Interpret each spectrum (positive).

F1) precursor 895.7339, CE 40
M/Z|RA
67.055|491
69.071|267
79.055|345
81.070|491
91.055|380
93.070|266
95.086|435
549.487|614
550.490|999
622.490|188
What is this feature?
Fragments with one fitting formula: 95.086 C7H11+, 93.070 C7H9+, 91.055 C7H7+, 81.070 C6H9+, 79.055 C6H7+, 69.071 C5H9+, 67.055 C5H7+. Often a marker: 91.055 (benzyl or tropylium); isomers are possible. No formula scored well. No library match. The spectrum may be mixed. Eluted at 934 s.

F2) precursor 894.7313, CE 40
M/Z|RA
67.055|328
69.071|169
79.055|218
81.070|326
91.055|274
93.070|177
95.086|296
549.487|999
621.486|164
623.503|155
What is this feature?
Fragments with one fitting formula: 95.086 C7H11+, 93.070 C7H9+, 91.055 C7H7+, 81.070 C6H9+, 79.055 C6H7+, 69.071 C5H9+, 67.055 C5H7+. Often a marker: 91.055 (benzyl or tropylium); isomers are possible. No formula scored well. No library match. The spectrum may be mixed. Eluted at 933 s.

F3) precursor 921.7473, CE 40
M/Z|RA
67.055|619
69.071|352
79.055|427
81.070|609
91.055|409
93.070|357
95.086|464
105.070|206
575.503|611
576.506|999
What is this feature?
Fragments with one fitting formula: 105.070 C8H9+, 95.086 C7H11+, 93.070 C7H9+, 91.055 C7H7+, 81.070 C6H9+, 79.055 C6H7+, 69.071 C5H9+, 67.055 C5H7+. Often a marker: 91.055 (benzyl or tropylium); isomers are possible. No formula scored well. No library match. The spectrum may be mixed. Eluted at 934 s.

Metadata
Organism: Mus musculus
Mass spectrometer: Thermo Q Exactive Plus Orbitrap
Genotype: Fgf21 floxed control (wild type)
Time: 2 weeks post-surgery
Material: heart
Treatment: sham surgery (control)
Method: positive ion mode, reversed phase C18
This injection: surgery: Sham
Study: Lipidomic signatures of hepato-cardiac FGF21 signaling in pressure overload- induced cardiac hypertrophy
